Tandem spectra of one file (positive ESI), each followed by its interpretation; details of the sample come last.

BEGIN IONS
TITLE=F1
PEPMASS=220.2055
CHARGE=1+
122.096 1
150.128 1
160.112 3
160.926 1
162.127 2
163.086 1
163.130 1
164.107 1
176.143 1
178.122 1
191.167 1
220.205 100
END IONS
Ion formula probably C15H26N+. Retention time: 83.5 min.

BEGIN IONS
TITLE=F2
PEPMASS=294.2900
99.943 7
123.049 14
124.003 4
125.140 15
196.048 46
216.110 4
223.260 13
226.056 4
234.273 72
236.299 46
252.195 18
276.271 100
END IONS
The ion is C18H36N3+. This scan alone may not settle the call. Some main peaks are unassigned, so the spectrum may be mixed. Retention time: 83.5 min.

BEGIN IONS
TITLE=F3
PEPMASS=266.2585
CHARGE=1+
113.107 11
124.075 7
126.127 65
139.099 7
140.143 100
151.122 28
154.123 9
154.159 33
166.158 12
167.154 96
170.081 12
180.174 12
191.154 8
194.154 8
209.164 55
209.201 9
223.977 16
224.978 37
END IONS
Small ions: 167.154 C10H19N2+, 166.158 C11H20N+, 154.159 C10H20N+, 151.122 C9H15N2+, 140.143 C9H18N+, 126.127 C8H16N+, 113.107 C6H13N2+. Tentative formulas, best first: C16H32N3+, score 0.14. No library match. Retention time: 83.5 min.

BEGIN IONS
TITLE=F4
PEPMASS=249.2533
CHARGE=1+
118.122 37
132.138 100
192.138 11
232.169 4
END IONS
Small ions: 132.138 C7H18NO+, 118.122 C6H16NO+. No confident formula. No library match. Retention time: 83.6 min.

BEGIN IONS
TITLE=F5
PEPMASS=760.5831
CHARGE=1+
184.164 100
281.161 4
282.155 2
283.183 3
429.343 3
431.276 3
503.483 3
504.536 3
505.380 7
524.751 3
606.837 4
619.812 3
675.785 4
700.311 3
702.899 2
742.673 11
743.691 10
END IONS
Ion formula probably C42H83NO8P+. This scan alone may not settle the call. Some main peaks are unassigned, so the spectrum may be mixed. Retention time: 83.6 min.

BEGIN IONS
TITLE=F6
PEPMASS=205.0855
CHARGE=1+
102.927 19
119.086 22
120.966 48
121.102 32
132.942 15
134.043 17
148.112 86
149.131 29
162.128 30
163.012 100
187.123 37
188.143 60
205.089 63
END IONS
Mass differences fit C3H2O3 to 119.086. Small ions: 121.102 C9H13+, 119.086 C9H11+. No confident formula. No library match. Retention time: 83.7 min.

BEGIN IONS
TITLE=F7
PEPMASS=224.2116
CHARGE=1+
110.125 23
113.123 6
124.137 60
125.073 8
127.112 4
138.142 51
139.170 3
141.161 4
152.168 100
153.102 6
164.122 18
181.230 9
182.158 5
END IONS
The ion is C13H26N3+. This scan alone may not settle the call. Some main peaks are unassigned, so the spectrum may be mixed. Retention time: 83.7 min.

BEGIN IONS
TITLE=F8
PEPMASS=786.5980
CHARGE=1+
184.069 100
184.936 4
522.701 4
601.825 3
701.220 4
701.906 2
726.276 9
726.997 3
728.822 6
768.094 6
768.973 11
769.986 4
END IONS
Ion formula probably C44H85NO8P+. Retention time: 83.8 min.

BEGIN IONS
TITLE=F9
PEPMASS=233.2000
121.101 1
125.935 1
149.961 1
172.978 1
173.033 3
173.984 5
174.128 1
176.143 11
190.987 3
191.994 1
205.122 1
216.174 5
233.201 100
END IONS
Mass differences fit NH3 to 216.174. Small ions: 174.128 C12H16N+, 121.101 C9H13+. No confident formula. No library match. Retention time: 83.9 min.

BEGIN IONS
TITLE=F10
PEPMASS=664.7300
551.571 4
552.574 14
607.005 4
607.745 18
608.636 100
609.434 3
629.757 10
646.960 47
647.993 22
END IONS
Likely inorganic or metal-containing ion. This scan alone may not settle the call. Estimated probability 0.78. Retention time: 84.0 min.

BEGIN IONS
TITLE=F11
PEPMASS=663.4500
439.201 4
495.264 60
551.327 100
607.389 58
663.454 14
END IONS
[M+H]+ of C42H63O4P, probably Tris(2,4-di-tert-butylphenyl)phosphate, CC(C)(C)c1ccc(OP(=O)(Oc2ccc(C(C)(C)C)cc2C(C)(C)C)Oc2ccc(C(C)(C)C)cc2C(C)(C)C)c(C(C)(C)C)c1. Class: Organic phosphoric acids and derivatives. Estimated probability 0.80. Retention time: 84.0 min.
Possible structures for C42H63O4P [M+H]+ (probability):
Tris(2,4-di-tert-butylphenyl)phosphate, CC(C)(C)c1ccc(OP(=O)(Oc2ccc(C(C)(C)C)cc2C(C)(C)C)Oc2ccc(C(C)(C)C)cc2C(C)(C)C)c(C(C)(C)C)c1 0.80
tris(3,5-ditert-butylphenyl) phosphate, CC(C)(C)c1cc(OP(=O)(Oc2cc(C(C)(C)C)cc(C(C)(C)C)c2)Oc2cc(C(C)(C)C)cc(C(C)(C)C)c2)cc(C(C)(C)C)c1 0.04
other 0.16
Peak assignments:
m/z 663.454 precursor
m/z 607.389 C38H56O4P+ loss of C4H8
m/z 551.327 C34H48O4P+
m/z 495.264 C30H40O4P+
m/z 439.201 C26H32O4P+

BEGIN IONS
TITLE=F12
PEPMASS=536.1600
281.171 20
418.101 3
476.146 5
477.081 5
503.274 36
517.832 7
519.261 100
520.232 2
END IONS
Likely siloxane background ion. This scan alone may not settle the call. Estimated probability 0.93. Retention time: 84.1 min.

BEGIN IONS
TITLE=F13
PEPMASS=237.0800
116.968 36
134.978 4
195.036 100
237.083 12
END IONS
Reads as calcium adduct ion (CaC8H21O3S+). Estimated probability 0.93. Retention time: 84.2 min.

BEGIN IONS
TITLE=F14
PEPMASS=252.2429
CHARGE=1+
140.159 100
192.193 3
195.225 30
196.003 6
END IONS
The ion is C15H30N3+. This scan alone may not settle the call. Some main peaks are unassigned, so the spectrum may be mixed. Retention time: 84.2 min.

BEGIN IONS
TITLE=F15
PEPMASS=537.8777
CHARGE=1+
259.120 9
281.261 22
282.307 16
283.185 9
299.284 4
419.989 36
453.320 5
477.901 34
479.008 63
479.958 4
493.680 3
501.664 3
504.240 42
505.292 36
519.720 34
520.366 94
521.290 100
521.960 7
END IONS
Likely inorganic or metal-containing ion. This scan alone may not settle the call. Estimated probability 0.78. Retention time: 84.3 min.

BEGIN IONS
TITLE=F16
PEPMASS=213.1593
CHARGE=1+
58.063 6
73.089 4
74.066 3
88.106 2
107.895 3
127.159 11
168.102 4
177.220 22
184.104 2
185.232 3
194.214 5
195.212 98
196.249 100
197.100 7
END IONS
The ion is C11H21N2O2+. This scan alone may not settle the call. Some main peaks are unassigned, so the spectrum may be mixed. Retention time: 84.3 min.

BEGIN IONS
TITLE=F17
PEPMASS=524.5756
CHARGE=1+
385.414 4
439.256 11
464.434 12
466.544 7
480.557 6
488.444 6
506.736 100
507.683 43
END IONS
Ion formula probably C35H74NO+. Retention time: 84.3 min.

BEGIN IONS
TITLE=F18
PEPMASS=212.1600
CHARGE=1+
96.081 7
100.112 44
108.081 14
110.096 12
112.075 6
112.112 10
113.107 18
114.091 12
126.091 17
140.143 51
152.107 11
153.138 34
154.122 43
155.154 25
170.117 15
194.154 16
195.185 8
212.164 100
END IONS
Small ions: 100.112 C6H14N+. No confident formula. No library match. Retention time: 84.3 min.

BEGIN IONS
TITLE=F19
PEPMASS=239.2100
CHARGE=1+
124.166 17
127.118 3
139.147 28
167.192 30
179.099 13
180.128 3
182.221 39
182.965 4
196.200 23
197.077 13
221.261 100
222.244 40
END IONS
The ion is C14H27N2O+. This scan alone may not settle the call. Some main peaks are unassigned, so the spectrum may be mixed. Retention time: 84.5 min.

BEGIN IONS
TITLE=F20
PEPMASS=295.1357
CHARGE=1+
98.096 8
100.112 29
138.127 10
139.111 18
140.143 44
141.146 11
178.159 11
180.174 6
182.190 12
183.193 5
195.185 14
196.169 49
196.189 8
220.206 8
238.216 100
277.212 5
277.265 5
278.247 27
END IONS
Small ions: 100.112 C6H14N+, 98.096 C6H12N+. No confident formula. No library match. Retention time: 84.5 min.

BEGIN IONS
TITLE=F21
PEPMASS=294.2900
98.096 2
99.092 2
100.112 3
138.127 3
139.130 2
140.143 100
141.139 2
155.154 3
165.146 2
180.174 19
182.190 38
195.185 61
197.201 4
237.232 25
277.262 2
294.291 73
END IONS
C18H36N3+; most likely C18H35N3 as [M+H]+. No structure assigned. Estimated probability 0.87. Retention time: 84.6 min.
Peak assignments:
m/z 294.291 precursor
m/z 237.232 C15H29N2+ loss of C3H7N
m/z 197.201 C12H25N2+ loss of C6H11N
m/z 195.185 C12H23N2+ loss of C6H13N
m/z 182.190 C12H24N+
m/z 180.174 C12H22N+
m/z 140.143 C9H18N+

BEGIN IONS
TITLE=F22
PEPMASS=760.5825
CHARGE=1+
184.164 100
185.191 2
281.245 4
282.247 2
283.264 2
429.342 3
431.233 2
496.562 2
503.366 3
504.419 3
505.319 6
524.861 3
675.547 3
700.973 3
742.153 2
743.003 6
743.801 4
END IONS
Ion formula probably C42H83NO8P+. Some main peaks are unassigned, so the spectrum may be mixed. Retention time: 84.7 min.

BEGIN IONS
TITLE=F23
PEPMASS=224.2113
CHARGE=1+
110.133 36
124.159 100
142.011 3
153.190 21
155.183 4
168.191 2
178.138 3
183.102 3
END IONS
The ion is C13H26N3+. This scan alone may not settle the call. Some main peaks are unassigned, so the spectrum may be mixed. Retention time: 84.8 min.

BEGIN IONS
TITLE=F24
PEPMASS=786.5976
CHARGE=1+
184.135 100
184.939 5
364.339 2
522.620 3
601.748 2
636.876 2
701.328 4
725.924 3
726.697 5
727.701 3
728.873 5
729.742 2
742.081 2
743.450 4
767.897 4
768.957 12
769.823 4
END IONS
Ion formula probably C44H85NO8P+. Retention time: 84.8 min.

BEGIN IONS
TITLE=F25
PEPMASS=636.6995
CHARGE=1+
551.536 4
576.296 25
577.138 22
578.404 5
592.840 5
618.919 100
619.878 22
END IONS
Ion formula probably C43H90NO+. Retention time: 84.8 min.

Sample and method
Source: Homo sapiens
MS platform: LTQ Orbitrap Velos
Method: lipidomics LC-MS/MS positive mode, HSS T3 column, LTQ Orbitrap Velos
Material: primary human airway epithelial cells
Treatment: icMERS-CoV infection
Time: 36 h
Title: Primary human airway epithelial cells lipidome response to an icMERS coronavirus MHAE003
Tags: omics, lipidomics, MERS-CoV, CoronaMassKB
